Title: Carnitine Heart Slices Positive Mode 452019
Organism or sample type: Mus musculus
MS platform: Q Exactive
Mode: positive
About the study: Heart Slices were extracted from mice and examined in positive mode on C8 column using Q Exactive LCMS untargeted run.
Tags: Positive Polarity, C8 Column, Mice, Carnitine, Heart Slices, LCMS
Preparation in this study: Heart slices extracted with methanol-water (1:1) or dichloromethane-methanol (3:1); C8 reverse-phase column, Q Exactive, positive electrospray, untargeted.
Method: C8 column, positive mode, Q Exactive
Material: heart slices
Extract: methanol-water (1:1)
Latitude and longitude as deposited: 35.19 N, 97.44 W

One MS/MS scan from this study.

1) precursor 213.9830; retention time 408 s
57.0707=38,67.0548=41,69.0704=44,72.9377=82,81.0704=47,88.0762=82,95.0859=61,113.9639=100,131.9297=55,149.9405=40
Reads as iron adduct ion (FeC6H9N3Cl+). This scan alone may not settle the call.
